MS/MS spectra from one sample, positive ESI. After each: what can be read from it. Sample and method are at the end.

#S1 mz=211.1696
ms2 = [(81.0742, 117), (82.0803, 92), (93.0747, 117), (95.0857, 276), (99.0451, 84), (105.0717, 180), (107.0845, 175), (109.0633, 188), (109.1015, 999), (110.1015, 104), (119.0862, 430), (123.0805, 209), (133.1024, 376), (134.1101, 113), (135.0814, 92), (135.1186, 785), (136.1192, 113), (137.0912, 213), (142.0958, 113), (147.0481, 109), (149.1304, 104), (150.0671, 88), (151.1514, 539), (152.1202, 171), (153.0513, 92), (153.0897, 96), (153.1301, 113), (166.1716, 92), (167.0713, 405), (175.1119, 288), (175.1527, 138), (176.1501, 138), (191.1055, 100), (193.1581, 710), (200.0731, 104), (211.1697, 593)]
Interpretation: Ion formula C13H23O2+; adduct and structure open. This scan alone may not settle the call. Retention 3.0 min.

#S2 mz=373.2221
ms2 = [(109.1014, 106, "C8H13+"), (119.0855, 40), (133.1012, 39), (135.1169, 242, "C10H15+"), (136.1210, 35), (137.0963, 50, "C9H13O+"), (151.1485, 39), (175.1459, 122), (179.0709, 33), (193.1584, 293, "C13H21O+ loss of C6H12O6"), (194.1613, 40), (211.1691, 999, "C13H23O2+ loss of C6H10O5"), (212.1713, 157)]
Interpretation: Tentatively CC1=C(CCC(C)OC2OC(CO)C(O)C(O)C2O)C(C)(C)CC(=O)C1 or a related isomer (C19H32O7, [M+H]+). Retention 3.0 min.
Possible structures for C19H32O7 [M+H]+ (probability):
CC1=C(CCC(C)OC2OC(CO)C(O)C(O)C2O)C(C)(C)CC(=O)C1: 56%
none of these: 44%

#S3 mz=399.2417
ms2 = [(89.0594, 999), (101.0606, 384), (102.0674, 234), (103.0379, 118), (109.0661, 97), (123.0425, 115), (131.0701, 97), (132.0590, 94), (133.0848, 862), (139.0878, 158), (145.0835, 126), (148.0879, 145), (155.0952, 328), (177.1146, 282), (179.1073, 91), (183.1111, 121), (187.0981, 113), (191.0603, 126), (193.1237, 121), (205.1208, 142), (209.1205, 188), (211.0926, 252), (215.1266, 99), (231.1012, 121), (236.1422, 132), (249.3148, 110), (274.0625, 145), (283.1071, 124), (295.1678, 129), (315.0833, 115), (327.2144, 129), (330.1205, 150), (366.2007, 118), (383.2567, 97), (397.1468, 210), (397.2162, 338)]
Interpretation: Ion formula probably C18H39O7S+. Retention 3.0 min.

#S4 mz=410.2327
ms2 = [(87.0420, 71), (89.0606, 999), (101.0567, 167), (107.0888, 72), (123.0785, 80), (125.0968, 110, "C8H13O+"), (128.0612, 63), (133.0668, 109), (133.0852, 445), (155.1015, 89), (170.1087, 62), (177.1120, 329), (183.1081, 101), (189.1167, 69), (197.1211, 69), (199.0942, 65), (203.1068, 114, "C13H15O2+"), (209.1147, 67), (217.1118, 83), (223.1400, 89), (229.1182, 76), (235.1480, 85, "C18H19+ loss of C7H13NO4"), (251.1348, 94), (258.1576, 78), (293.1321, 100, "C23H17+ loss of C2H15NO4"), (305.1498, 105), (349.1807, 132, "C23H25O3+ loss of C2H7NO"), (361.1768, 92), (391.1766, 107), (391.2090, 157), (393.2013, 217), (394.2085, 65), (399.2371, 101), (405.2138, 100), (408.1861, 139), (408.2125, 98)]
Interpretation: Ion formula probably C25H32NO4+. Retention 3.0 min.

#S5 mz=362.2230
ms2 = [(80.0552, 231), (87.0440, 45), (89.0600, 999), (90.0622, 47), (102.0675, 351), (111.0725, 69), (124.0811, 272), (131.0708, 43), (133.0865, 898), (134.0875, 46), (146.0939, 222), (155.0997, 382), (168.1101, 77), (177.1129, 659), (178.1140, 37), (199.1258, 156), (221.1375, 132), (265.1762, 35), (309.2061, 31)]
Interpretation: By mass alone: 133.0865 C6H13O3+, 89.0600 C4H9O2+. Retention 3.0 min.

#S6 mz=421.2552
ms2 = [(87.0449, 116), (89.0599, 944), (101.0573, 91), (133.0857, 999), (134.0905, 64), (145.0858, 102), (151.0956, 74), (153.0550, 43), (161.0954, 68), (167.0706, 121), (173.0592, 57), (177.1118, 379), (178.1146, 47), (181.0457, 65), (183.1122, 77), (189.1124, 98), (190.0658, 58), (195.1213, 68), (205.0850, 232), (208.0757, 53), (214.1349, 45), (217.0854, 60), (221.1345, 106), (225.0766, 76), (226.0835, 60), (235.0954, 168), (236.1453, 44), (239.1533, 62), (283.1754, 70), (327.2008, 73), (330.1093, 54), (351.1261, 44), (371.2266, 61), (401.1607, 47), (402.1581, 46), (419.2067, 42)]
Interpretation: By mass alone: 167.0706 C9H11O3+, 145.0858 C7H13O3+, 133.0857 C6H13O3+, 89.0599 C4H9O2+. Retention 3.0 min.

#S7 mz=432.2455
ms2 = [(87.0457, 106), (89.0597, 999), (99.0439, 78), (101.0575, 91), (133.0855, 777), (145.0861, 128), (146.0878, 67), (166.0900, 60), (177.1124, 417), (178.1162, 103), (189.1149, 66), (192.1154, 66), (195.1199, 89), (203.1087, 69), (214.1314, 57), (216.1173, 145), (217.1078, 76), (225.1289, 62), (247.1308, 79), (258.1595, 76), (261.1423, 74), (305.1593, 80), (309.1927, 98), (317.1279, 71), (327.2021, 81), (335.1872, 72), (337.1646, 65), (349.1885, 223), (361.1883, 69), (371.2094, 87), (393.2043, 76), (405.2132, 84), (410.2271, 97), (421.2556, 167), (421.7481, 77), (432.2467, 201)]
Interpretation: By mass alone: 145.0861 C7H13O3+, 99.0439 C5H7O2+, 89.0597 C4H9O2+. Retention 3.0 min.

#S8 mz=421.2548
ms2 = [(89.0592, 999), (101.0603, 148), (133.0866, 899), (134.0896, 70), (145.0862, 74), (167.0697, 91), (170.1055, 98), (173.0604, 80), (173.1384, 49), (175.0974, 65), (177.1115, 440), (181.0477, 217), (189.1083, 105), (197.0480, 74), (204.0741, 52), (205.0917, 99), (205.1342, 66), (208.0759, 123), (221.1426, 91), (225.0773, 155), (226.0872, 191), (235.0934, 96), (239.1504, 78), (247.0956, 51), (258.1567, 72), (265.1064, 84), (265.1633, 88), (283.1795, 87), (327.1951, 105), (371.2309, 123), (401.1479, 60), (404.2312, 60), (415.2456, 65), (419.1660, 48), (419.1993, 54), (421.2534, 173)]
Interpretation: By mass alone: 145.0862 C7H13O3+, 133.0866 C6H13O3+, 101.0603 C5H9O2+. Retention 3.0 min.

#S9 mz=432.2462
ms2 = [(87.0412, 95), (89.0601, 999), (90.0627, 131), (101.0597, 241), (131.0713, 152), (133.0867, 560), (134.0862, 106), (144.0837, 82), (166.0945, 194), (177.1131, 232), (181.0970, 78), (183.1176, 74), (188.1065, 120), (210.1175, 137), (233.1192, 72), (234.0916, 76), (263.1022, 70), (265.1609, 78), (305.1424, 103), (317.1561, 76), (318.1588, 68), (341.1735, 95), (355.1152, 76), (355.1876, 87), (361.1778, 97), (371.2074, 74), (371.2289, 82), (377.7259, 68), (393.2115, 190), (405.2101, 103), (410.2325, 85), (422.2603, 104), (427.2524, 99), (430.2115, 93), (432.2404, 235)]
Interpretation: By mass alone: 101.0597 C5H9O2+, 89.0601 C4H9O2+. Retention 3.0 min.

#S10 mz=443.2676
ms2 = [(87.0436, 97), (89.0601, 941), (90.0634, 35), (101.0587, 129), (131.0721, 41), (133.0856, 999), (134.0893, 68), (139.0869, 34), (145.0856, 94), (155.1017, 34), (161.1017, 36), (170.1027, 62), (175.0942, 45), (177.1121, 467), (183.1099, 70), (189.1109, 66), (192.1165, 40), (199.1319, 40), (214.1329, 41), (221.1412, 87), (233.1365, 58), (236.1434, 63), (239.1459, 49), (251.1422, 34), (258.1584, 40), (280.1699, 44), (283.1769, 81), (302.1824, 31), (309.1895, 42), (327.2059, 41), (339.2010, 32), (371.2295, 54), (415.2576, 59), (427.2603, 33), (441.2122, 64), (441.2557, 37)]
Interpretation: By mass alone: 145.0856 C7H13O3+, 133.0856 C6H13O3+, 89.0601 C4H9O2+. Retention 3.0 min.

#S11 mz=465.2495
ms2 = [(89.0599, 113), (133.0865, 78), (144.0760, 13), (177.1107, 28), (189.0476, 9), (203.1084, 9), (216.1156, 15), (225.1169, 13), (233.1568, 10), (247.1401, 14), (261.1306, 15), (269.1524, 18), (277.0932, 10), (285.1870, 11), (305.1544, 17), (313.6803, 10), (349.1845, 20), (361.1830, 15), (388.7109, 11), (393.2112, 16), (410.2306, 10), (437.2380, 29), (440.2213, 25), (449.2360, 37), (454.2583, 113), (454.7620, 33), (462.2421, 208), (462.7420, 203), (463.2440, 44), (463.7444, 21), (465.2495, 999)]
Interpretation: By mass alone: 133.0865 C6H13O3+, 89.0599 C4H9O2+. Retention 3.1 min.

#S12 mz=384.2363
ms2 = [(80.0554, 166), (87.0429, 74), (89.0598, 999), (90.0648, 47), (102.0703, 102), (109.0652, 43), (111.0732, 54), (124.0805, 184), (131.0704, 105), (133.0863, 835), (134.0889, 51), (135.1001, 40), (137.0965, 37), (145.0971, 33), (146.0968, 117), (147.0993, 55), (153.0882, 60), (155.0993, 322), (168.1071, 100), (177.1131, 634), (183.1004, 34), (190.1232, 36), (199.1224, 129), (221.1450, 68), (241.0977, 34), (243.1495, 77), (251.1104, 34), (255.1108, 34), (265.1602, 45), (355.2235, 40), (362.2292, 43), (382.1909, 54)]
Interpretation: By mass alone: 146.0968 C10H12N+, 133.0863 C6H13O3+, 131.0704 C6H11O3+, 89.0598 C4H9O2+. Retention 3.1 min.

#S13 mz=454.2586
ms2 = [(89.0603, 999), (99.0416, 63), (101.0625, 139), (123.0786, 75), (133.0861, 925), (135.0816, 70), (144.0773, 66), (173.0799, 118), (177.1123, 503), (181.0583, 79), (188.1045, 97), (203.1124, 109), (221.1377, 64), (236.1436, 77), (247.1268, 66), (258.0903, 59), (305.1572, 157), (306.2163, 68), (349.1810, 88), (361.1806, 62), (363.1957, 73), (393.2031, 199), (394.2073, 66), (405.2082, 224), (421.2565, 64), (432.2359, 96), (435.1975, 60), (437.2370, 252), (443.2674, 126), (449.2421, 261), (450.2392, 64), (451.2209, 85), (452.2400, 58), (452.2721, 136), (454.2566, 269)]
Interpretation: By mass alone: 144.0773 C5H10N3O2+, 133.0861 C6H13O3+. Retention 3.1 min.

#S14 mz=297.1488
ms2 = [(99.0412, 35), (107.0493, 488, "C7H7O+ loss of C12H14O2"), (133.0649, 999, "C9H9O+ loss of C10H12O2"), (134.0686, 148), (147.1181, 33), (153.0965, 33), (155.1088, 46), (159.0857, 32), (177.0910, 294, "C11H13O2+ loss of C8H8O"), (180.0319, 31), (191.1057, 200), (192.1032, 36), (203.0935, 50), (211.0625, 38), (226.0852, 34), (261.1865, 65), (267.1739, 42), (279.1459, 77), (279.2163, 32), (281.1313, 35), (295.1561, 33), (295.2036, 79), (297.1478, 141, "C19H21O3+ (precursor)")]
Interpretation: Likely formula C19H20O3 ([M+H]+, ion C19H21O3+). This scan alone may not settle the call. Retention 3.1 min.

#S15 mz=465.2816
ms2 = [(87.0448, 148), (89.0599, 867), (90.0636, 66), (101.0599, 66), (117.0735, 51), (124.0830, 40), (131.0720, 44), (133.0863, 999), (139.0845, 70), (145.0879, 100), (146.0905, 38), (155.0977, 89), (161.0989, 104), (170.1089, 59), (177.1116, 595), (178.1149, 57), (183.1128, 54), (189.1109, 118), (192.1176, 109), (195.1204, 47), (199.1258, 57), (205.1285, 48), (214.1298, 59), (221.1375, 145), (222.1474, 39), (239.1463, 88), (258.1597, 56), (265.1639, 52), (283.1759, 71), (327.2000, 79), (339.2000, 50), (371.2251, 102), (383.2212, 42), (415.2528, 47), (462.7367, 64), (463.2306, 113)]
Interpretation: By mass alone: 133.0863 C6H13O3+, 101.0599 C5H9O2+, 89.0599 C4H9O2+. Retention 3.1 min.
